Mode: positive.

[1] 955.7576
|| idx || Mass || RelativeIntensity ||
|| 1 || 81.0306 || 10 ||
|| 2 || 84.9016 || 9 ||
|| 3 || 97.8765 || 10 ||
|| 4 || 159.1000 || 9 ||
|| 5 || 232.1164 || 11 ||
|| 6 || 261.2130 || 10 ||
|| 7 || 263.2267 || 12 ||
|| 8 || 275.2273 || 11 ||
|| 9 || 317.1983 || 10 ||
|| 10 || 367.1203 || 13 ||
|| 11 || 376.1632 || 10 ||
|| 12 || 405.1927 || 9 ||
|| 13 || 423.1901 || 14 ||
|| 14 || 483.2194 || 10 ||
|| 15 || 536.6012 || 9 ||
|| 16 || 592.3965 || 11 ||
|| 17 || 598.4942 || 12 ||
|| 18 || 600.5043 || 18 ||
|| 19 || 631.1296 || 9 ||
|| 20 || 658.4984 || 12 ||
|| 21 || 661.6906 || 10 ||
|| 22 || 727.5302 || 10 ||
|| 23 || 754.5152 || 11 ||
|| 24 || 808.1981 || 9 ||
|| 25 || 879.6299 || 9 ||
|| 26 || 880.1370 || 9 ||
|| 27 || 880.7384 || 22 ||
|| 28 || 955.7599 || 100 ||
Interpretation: Best ion formula, uncertain: C57H104NaO9+. Another ion of the same compound would help confirm this. Retention time: 383 s.

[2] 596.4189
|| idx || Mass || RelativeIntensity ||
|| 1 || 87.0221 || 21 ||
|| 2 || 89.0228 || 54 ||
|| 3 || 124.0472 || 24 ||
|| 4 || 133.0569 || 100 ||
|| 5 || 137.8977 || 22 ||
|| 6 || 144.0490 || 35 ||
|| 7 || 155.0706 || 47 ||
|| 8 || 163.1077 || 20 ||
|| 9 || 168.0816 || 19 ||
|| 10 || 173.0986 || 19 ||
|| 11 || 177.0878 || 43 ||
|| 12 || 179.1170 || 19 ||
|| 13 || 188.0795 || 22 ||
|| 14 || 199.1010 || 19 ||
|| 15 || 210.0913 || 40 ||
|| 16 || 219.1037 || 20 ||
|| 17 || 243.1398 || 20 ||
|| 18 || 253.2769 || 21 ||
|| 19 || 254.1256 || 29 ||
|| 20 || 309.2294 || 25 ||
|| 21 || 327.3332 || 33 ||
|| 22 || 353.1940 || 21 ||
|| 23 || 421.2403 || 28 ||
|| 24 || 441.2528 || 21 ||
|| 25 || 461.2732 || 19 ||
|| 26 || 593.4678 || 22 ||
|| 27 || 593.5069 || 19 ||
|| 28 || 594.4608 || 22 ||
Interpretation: Fragments with one fitting formula: 155.0706 C8H11O3+, 89.0228 C3H5O3+. Formula: undetermined. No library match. Retention time: 435 s.

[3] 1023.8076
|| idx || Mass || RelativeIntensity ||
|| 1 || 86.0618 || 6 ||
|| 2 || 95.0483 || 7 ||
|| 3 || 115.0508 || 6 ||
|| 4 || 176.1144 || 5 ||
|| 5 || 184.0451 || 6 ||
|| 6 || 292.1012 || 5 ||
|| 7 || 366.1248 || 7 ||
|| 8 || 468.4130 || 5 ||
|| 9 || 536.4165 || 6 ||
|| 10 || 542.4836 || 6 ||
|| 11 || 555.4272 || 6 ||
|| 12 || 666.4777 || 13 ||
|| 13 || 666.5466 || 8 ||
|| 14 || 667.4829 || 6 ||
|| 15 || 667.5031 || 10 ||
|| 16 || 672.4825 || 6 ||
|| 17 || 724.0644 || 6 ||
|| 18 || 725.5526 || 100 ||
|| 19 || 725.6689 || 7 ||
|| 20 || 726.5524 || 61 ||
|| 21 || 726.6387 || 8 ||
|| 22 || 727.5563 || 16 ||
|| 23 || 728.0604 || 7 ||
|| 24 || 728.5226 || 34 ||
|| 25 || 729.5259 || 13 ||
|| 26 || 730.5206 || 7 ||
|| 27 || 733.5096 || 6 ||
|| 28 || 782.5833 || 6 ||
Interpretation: Best ion formula, uncertain: C59H112N2O9P+. Retention time: 367 s.

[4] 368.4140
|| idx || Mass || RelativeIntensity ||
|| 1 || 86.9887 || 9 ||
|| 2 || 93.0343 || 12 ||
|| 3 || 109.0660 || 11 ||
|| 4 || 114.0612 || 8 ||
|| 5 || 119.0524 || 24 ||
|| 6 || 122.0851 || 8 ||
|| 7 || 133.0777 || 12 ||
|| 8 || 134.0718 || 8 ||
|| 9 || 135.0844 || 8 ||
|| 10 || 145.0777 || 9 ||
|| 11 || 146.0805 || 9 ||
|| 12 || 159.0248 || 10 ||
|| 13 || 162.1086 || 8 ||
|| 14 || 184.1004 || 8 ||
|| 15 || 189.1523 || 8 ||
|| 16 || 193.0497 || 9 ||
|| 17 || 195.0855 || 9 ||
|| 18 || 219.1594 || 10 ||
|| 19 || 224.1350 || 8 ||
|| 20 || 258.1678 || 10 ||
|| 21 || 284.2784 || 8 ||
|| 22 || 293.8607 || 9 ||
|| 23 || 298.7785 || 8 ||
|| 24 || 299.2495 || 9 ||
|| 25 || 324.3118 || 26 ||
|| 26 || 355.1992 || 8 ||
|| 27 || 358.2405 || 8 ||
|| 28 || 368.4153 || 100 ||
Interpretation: Fragments with one fitting formula: 146.0805 C6H12NO3+, 93.0343 C6H5O+. Formula: undetermined. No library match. Retention time: 384 s.

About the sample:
Organism: Homo sapiens
MS platform: maXis
Study design: Cross-sectional and some longitudinal sputum samples from adult patients were profiled by untargeted LC-MS/MS to relate sputum metabolome to disease severity and microbiome. Samples were extracted with ethyl acetate/methanol and with ethanol.
Method: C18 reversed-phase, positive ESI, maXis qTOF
Material: sputum
Dataset: Cross Sectional CF Sputum Samples
